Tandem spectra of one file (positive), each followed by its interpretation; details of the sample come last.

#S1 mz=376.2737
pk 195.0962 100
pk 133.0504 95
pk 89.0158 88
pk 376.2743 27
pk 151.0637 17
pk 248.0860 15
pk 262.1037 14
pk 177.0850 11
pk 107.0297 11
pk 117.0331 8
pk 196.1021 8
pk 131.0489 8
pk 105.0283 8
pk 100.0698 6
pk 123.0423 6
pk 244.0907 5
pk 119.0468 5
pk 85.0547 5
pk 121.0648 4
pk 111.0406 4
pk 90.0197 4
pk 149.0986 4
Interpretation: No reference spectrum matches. No confident formula. Fragments with one fitting formula: 133.0504 C6H5N4+, 117.0331 C8H5O+. Retention 3.8 min.

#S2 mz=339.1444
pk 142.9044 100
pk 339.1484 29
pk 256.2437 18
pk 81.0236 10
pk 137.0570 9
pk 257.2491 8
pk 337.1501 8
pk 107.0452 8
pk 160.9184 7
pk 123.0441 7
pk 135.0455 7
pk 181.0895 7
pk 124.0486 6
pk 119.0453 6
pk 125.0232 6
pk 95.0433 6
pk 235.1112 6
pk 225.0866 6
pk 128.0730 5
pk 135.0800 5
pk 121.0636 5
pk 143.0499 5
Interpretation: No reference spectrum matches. No confident formula. Fragments with one fitting formula: 135.0800 C9H11O+, 125.0232 C6H5O3+, 123.0441 C7H7O2+. Retention 5.2 min.

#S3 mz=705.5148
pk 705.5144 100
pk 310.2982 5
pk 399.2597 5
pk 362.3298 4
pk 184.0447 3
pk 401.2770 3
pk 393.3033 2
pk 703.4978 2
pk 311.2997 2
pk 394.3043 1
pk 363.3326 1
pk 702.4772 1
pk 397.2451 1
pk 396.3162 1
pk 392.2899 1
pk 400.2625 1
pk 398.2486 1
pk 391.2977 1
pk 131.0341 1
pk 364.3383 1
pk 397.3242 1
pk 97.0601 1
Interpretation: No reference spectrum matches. No confident formula. Fragments with one fitting formula: 131.0341 C5H7O4+. Retention 4.2 min.

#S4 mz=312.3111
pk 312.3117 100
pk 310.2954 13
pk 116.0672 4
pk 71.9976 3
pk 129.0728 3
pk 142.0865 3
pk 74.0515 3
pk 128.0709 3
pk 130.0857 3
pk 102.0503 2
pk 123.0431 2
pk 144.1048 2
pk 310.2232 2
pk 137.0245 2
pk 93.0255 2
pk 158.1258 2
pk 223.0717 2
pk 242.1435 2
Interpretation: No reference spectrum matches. No confident formula. Retention 4.4 min.

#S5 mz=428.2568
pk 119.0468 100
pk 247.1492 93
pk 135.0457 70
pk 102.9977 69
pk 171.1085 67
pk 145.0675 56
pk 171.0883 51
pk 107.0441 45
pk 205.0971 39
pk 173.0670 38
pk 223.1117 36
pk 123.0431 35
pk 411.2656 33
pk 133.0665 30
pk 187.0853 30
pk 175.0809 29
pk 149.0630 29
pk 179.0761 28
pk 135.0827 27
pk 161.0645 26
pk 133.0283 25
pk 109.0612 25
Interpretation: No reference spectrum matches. No confident formula. Retention 3.2 min.

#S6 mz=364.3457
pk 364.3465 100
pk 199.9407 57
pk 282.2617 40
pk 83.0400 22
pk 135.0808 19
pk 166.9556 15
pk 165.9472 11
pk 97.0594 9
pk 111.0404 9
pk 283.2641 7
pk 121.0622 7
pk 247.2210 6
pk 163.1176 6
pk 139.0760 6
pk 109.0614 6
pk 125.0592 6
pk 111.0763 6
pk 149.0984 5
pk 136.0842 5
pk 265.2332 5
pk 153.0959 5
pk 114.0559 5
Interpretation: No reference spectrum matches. No confident formula. Fragments with one fitting formula: 135.0808 C9H11O+, 125.0592 C7H9O2+. Retention 4.5 min.

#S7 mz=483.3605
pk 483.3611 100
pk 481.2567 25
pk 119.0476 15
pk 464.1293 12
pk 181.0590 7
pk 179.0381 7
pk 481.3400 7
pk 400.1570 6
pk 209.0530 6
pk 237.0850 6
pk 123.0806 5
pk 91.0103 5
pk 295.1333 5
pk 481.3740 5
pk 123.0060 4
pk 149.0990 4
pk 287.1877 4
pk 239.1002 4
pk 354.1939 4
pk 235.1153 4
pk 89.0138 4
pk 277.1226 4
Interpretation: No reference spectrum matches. No confident formula. Fragments with one fitting formula: 123.0806 C8H11O+. Retention 4.3 min.

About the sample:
Organism or sample type: Pseudo-nitzschia multistriata
Mass spectrometer: impact HD
Study design: and exo-metabolomes of different Pseudo-nitzschia multistriata diatom strains were profiled by LC-MS/MS. Cell pellets (endometabolome) and culture medium extracts (exometabolome) from many strains were analysed, together with medium blanks and QC runs.
Material: culture supernatant (exometabolome)
Extract: methanol; C18 solid phase extraction
Data set: Pseudo-nitzschia multistriata
Repository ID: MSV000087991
